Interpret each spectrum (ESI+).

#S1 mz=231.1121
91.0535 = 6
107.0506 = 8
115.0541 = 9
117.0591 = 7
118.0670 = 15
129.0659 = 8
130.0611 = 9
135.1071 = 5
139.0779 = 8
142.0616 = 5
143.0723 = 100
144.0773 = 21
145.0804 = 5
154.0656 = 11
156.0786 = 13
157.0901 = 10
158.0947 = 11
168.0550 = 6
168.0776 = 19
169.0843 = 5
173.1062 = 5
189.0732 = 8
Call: Likely formula C13H14N2O2 ([M+H]+, ion C13H15N2O2+). Confidence 0.87. RT = 169 s.
Candidates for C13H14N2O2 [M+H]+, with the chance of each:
- Tetrahydroharman-3-carboxylic acid, CC1NC(C(=O)O)Cc2c1[nH]c1ccccc21 (0.08)
- 2-amino-3-(1-ethenylindol-3-yl)propanoic acid, C=Cn1cc(CC(N)C(=O)O)c2ccccc21 (0.03)
- none of these (0.89)
Peak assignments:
- m/z 91.0535 C7H7+
- m/z 115.0541 C9H7+
- m/z 129.0659 C5H9N2O2+
- m/z 154.0656 C11H8N+
- m/z 158.0947 C11H12N+
- m/z 173.1062 C11H13N2+

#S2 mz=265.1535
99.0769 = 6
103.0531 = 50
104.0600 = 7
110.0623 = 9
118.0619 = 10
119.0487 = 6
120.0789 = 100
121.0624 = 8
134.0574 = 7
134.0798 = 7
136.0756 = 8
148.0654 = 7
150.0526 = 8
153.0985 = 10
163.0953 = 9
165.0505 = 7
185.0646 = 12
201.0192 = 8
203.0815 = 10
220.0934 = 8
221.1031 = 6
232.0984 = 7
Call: Likely formula C14H20N2O3 ([M+H]+, ion C14H21N2O3+). RT = 175 s

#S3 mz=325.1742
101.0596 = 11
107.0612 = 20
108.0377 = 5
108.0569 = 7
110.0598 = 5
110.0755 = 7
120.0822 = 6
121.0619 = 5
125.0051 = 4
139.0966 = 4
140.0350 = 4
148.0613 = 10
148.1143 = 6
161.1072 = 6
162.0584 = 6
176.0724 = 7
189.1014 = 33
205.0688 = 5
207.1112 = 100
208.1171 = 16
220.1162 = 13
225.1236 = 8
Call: Ion formula probably C16H25N2O5+. This scan alone may not settle the call. Confidence 0.82. RT = 179 s.
Peak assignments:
- m/z 101.0596 C5H9O2+
- m/z 107.0612 C6H7N2+
- m/z 110.0598 C6H8NO+
- m/z 161.1072 C10H13N2+
- m/z 189.1014 C11H13N2O+
- m/z 207.1112 C11H15N2O2+
- m/z 220.1162 C9H18NO5+
- m/z 225.1236 C11H17N2O3+

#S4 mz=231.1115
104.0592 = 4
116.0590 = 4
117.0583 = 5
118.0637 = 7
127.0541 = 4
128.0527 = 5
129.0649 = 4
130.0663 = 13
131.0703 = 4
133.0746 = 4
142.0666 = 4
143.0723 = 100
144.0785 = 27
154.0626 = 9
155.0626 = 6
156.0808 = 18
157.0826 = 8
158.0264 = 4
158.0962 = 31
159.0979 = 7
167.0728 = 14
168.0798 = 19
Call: Tentatively Tetrahydroharman-3-carboxylic acid, CC1NC(C(=O)O)Cc2c1[nH]c1ccccc21 (C13H14N2O2, [M+H]+). Likely class: Harmala alkaloids. Confidence 0.70. RT = 181 s.
Candidates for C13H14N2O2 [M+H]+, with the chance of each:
- Tetrahydroharman-3-carboxylic acid, CC1NC(C(=O)O)Cc2c1[nH]c1ccccc21 (0.70)
- CC1c2c([nH]c3ccccc23)CNC1C(=O)O (0.04)
- none of these (0.26)
Peak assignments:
- m/z 118.0637 C8H8N+
- m/z 156.0808 C11H10N+
- m/z 158.0962 C11H12N+
- m/z 168.0798 C12H10N+

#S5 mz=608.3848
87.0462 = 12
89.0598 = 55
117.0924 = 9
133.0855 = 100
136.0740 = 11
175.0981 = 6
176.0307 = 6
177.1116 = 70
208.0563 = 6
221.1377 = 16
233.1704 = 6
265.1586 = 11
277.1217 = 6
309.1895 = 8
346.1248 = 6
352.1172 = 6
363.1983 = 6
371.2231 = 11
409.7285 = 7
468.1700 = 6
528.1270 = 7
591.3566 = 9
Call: [M+NH4]+ of C26H54O14, probably HO-PEG13-OH, OCCOCCOCCOCCOCCOCCOCCOCCOCCOCCOCCOCCOCCO. Confidence 0.85. RT = 213 s.
Candidates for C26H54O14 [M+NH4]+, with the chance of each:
- HO-PEG13-OH, OCCOCCOCCOCCOCCOCCOCCOCCOCCOCCOCCOCCOCCO (0.85)
- none of these (0.15)
Peak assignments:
- m/z 89.0598 C4H9O2+ (piece *CCOCCO)
- m/z 133.0855 C6H13O3+ (piece *CCOCCOCCO)
- m/z 177.1116 C8H17O4+ (piece *CCOCCOCCOCCO)
- m/z 221.1377 C10H21O5+ (piece *CCOCCOCCOCCOCCO)
- m/z 265.1586 C19H21O+
- m/z 277.1217 C19H17O2+
- m/z 309.1895 C14H29O7+ (piece *CCOCCOCCOCCOCCOCCOCCO)
- m/z 371.2231 C16H35O9+ (piece *OCCOCCOCCOCCOCCOCCOCCOCCO)
- m/z 591.3566 C26H55O14+

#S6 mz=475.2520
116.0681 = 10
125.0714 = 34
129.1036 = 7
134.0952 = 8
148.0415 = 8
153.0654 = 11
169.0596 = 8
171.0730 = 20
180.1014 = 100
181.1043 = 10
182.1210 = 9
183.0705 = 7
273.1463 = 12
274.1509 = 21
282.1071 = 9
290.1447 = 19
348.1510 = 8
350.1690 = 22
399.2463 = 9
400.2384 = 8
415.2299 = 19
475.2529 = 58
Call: Mass differences fit C2H4O2 to 415.2299. By mass alone: 125.0714 C6H9N2O+. No formula scored well. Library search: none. RT = 231 s

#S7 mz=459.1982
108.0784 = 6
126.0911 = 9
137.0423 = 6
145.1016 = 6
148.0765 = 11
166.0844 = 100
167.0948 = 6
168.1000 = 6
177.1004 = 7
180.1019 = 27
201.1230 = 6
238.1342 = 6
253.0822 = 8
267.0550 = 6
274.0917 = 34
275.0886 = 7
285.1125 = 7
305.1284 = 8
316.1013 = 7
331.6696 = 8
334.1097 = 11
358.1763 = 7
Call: By mass alone: 145.1016 C11H13+. No formula scored well. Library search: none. RT = 233 s

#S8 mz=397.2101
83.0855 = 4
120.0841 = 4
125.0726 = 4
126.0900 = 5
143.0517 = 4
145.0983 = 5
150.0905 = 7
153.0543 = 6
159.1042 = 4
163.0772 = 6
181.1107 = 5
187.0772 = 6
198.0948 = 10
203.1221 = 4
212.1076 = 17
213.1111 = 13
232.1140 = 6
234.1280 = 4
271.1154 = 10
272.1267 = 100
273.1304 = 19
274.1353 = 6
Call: Likely formula C23H28N2O4 ([M+H]+, ion C23H29N2O4+). Confidence 0.76. RT = 236 s.
Peak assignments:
- m/z 126.0900 C7H12NO+
- m/z 150.0905 C9H12NO+
- m/z 153.0543 C8H9O3+
- m/z 212.1076 C14H14NO+
- m/z 213.1111 C11H17O4+
- m/z 272.1267 C16H18NO3+

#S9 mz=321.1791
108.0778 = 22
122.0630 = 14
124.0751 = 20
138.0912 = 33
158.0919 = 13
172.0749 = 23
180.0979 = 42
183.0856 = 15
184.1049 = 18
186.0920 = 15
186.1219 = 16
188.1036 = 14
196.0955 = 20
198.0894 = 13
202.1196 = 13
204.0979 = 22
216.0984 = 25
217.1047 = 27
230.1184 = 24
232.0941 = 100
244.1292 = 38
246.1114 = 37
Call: Ion formula probably C17H25N2O4+. Confidence 0.56. RT = 238 s.
Peak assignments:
- m/z 124.0751 C7H10NO+
- m/z 138.0912 C8H12NO+
- m/z 172.0749 C11H10NO+
- m/z 186.0920 C12H12NO+
- m/z 196.0955 C10H14NO3+
- m/z 230.1184 C14H16NO2+
- m/z 232.0941 C13H14NO3+
- m/z 246.1114 C14H16NO3+

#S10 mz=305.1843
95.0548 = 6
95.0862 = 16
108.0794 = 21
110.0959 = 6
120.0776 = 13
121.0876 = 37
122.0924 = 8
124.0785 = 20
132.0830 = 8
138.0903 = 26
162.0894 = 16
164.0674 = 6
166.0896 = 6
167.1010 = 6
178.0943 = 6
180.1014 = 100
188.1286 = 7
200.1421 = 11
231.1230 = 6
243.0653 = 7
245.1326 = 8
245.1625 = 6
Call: Ion formula probably C17H25N2O3+. Confidence 0.66. RT = 238 s.
Peak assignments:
- m/z 95.0862 C7H11+
- m/z 108.0794 C7H10N+
- m/z 110.0959 C7H12N+
- m/z 138.0903 C8H12NO+
- m/z 162.0894 C10H12NO+
- m/z 180.1014 C10H14NO2+
- m/z 188.1286 C9H18NO3+
- m/z 200.1421 C14H18N+
- m/z 245.1625 C15H21N2O+

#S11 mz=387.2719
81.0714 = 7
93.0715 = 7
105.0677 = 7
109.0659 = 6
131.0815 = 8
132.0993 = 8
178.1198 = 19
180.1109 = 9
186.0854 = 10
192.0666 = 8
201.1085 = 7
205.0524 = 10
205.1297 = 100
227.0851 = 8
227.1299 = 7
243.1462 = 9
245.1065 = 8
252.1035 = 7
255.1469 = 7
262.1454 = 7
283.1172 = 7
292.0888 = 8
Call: Ion formula C20H36N4NaO2+; adduct and structure open. This scan alone may not settle the call. Confidence 0.95. RT = 243 s.
Peak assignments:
- m/z 178.1198 C9H17NNaO+
- m/z 205.1297 C10H18N2NaO+
- m/z 243.1462 C13H20N2NaO+
- m/z 255.1469 C14H20N2NaO+

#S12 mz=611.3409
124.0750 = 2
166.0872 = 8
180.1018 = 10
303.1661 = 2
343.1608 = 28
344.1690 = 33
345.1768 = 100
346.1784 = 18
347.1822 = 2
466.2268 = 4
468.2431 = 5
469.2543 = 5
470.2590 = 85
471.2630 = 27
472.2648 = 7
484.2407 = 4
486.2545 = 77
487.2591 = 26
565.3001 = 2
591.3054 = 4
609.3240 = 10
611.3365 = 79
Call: Likely formula C33H46N4O7 ([M+H]+, ion C33H47N4O7+). This scan alone may not settle the call. Confidence 0.87. RT = 245 s.
Candidates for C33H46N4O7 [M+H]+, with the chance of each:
- CCC1C(C=C2NC(Cc3[nH]c(CC4NC(=O)C(C(C)O)=C4C)c(C)c3CCC(=O)O)=C(CCC(=O)O)C2C)NC(=O)C1C (0.05)
- CC=C1C(O)NC(Cc2[nH]c(C=c3[nH]c(=C(O)C4NC(=O)C(C)C4CC)c(C)c3CCC(=O)O)c(CCC(=O)O)c2C)C1C (0.05)
- none of these (0.90)
Peak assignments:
- m/z 180.1018 C10H14NO2+
- m/z 343.1608 C14H23N4O6+
- m/z 344.1690 C16H26NO7+
- m/z 469.2543 C28H37O6+
- m/z 486.2545 C26H36N3O6+
- m/z 611.3365 C33H47N4O7+ precursor

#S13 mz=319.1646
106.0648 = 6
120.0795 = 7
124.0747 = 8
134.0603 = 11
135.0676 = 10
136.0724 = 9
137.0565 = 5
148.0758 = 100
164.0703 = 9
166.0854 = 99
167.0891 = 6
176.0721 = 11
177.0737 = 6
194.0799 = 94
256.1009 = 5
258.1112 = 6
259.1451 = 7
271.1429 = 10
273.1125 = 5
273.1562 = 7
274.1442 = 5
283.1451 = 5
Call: Likely formula C17H22N2O4 ([M+H]+, ion C17H23N2O4+). Confidence 0.84. RT = 248 s.
Peak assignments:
- m/z 106.0648 C7H8N+
- m/z 120.0795 C8H10N+
- m/z 124.0747 C7H10NO+
- m/z 134.0603 C8H8NO+
- m/z 148.0758 C9H10NO+
- m/z 164.0703 C9H10NO2+
- m/z 166.0854 C9H12NO2+
- m/z 194.0799 C10H12NO3+
- m/z 258.1112 C15H16NO3+
- m/z 259.1451 C15H19N2O2+
- m/z 271.1429 C16H19N2O2+
- m/z 273.1125 C16H17O4+
- m/z 274.1442 C16H20NO3+
- m/z 283.1451 C17H19N2O2+

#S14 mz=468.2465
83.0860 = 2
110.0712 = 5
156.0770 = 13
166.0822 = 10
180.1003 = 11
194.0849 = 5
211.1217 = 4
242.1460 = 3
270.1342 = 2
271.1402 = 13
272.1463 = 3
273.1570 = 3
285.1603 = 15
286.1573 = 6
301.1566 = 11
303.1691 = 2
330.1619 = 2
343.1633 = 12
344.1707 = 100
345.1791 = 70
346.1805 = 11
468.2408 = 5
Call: Candidate ion formulas, none certain: C26H34N3O5+, score 0.29. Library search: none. RT = 252 s

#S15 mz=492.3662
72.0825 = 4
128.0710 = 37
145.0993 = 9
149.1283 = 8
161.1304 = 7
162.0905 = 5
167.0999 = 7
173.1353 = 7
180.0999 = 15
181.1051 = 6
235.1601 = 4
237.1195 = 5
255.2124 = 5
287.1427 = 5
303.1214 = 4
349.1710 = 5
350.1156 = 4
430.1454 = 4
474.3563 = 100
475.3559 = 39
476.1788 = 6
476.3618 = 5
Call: Ion formula probably C29H50NO5+. Confidence 0.87. RT = 252 s.
Peak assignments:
- m/z 128.0710 C6H10NO2+
- m/z 145.0993 C11H13+
- m/z 162.0905 C10H12NO+
- m/z 180.0999 C10H14NO2+
- m/z 474.3563 C29H48NO4+

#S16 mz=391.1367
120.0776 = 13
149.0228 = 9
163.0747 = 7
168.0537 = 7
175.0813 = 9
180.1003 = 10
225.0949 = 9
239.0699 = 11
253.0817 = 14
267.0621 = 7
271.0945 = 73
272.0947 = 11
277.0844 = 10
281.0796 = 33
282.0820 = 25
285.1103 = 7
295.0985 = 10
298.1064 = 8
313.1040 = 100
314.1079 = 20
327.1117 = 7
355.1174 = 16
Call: Ion formula probably C20H23O8+. Confidence 0.86. RT = 253 s.
Peak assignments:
- m/z 149.0228 C8H5O3+
- m/z 163.0747 C10H11O2+
- m/z 225.0949 C8H17O7+
- m/z 239.0699 C15H11O3+
- m/z 271.0945 C16H15O4+
- m/z 277.0844 C18H13O3+
- m/z 281.0796 C17H13O4+
- m/z 285.1103 C17H17O4+
- m/z 313.1040 C18H17O5+
- m/z 355.1174 C20H19O6+

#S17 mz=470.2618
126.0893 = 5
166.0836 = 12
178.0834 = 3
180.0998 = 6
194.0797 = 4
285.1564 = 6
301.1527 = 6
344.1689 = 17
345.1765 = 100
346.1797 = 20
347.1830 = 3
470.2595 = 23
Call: Ion formula probably C26H36N3O5+. This scan alone may not settle the call. Some main peaks are unassigned, so the spectrum may be mixed. RT = 255 s

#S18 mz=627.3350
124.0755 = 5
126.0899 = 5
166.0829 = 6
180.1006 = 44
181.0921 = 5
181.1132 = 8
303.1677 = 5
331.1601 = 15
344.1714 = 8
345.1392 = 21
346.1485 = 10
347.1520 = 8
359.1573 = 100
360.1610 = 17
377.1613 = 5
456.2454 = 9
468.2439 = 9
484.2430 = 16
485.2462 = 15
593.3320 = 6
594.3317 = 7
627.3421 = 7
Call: Ion formula probably C33H47N4O8+. This ion alone may not settle the call. Confidence 0.53. RT = 255 s.
Peak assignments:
- m/z 124.0755 C7H10NO+
- m/z 126.0899 C7H12NO+
- m/z 180.1006 C10H14NO2+
- m/z 181.0921 C4H13N4O4+
- m/z 303.1677 C17H23N2O3+
- m/z 331.1601 C13H23N4O6+
- m/z 345.1392 C13H21N4O7+
- m/z 346.1485 C15H24NO8+
- m/z 347.1520 C13H23N4O7+
- m/z 377.1613 C21H21N4O3+
- m/z 456.2454 C25H34N3O5+
- m/z 627.3421 C33H47N4O8+ precursor

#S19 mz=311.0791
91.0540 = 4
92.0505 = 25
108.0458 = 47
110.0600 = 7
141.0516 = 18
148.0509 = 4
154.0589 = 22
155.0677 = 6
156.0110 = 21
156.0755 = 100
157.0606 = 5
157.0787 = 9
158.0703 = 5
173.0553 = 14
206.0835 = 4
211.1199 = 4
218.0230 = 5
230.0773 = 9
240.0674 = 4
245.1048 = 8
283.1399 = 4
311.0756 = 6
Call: [M+H]+ of C12H14N4O4S, probably Sulfadimethoxine, COc1cc(NS(=O)(=O)c2ccc(N)cc2)nc(OC)n1. Likely class: Benzene and substituted derivatives. Confidence 0.74. RT = 259 s.
Candidates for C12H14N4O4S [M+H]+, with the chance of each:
- Sulfadimethoxine, COc1cc(NS(=O)(=O)c2ccc(N)cc2)nc(OC)n1 (0.74)
- sulphamoprine, COc1cc(OC)nc(NS(=O)(=O)c2ccc(N)cc2)n1 (0.09)
- Sulfadoxine, COc1ncnc(NS(=O)(=O)c2ccc(N)cc2)c1OC (0.05)
- none of these (0.12)
Peak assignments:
- m/z 110.0600 C6H8NO+
- m/z 148.0509 C7H6N3O+
- m/z 156.0110 C6H6NO2S+ (piece *S(=O)(=O)c1ccc(N)cc1)
- m/z 156.0755 C6H10N3O2+ (piece *Nc1cc(OC)nc(OC)n1)
- m/z 157.0606 C6H9N2O3+
- m/z 158.0703 C9H8N3+
- m/z 173.0553 C6H9N2O4+
- m/z 218.0230 C6H8N3O4S+ (piece *S(=O)(=O)Nc1cc(OC)nc(OC)n1)
- m/z 240.0674 C11H14NO3S+

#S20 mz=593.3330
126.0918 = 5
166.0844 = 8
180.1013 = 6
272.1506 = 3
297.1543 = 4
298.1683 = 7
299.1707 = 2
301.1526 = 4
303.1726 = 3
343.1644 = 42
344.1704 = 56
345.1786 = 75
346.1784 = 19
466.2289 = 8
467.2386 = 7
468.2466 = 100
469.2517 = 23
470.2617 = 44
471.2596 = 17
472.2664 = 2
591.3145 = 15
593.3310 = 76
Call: Likely formula C33H44N4O6 ([M+H]+, ion C33H45N4O6+). Confidence 0.85. RT = 260 s.
Candidates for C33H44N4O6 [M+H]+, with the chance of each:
- CCC1=C(C)C(=O)NC1CC1=NC(=Cc2[nH]c(CC3NC(=O)C(CC)C3C)c(C)c2CCC(=O)O)C(CCC(=O)O)=C1C (in silico) (0.12)
- CCC=C(C)C(Cc1[nH]c(C=C2N=C(CC3NC(=O)C(C)=C3CC)C(C)=C2CCC(=O)O)c(CCC(=O)O)c1C)NC=O (0.04)
- none of these (0.84)
Peak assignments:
- m/z 126.0918 C7H12NO+
- m/z 180.1013 C10H14NO2+
- m/z 297.1543 C13H21N4O4+
- m/z 343.1644 C19H23N2O4+
- m/z 345.1786 C19H25N2O4+
- m/z 346.1784 C23H24NO2+
- m/z 466.2289 C26H32N3O5+
- m/z 467.2386 C28H35O6+
- m/z 468.2466 C26H34N3O5+
- m/z 470.2617 C26H36N3O5+
- m/z 593.3310 C33H45N4O6+ precursor

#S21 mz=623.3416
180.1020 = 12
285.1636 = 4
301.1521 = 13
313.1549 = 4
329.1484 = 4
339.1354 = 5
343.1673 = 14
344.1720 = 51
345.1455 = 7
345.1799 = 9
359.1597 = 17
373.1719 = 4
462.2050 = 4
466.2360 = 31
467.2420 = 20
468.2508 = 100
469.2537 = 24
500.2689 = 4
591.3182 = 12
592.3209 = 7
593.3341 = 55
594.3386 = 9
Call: Mass differences fit CH2O to 593.3341, CH4O to 591.3182. No formula scored well. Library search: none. RT = 261 s

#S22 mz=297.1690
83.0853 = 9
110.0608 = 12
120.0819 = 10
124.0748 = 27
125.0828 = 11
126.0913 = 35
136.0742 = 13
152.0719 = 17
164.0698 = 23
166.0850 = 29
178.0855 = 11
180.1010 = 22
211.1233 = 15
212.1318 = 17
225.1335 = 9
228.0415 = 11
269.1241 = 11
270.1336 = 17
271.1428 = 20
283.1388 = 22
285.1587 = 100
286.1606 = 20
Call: By mass alone: 110.0608 C6H8NO+, 83.0853 C6H11+. No formula scored well. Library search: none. RT = 263 s

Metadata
Listed for the study as a whole: Homo sapiens, Bacteria
Acquired on: Orbitrap Fusion
Preparation in this study: Fecal samples; TMT MS3 quantitative proteomics on Orbitrap Fusion; metabolomics by LC-MS/MS on Bruker Maxis qTOF.
Dataset: UC Severity Multiomics MSV000082094
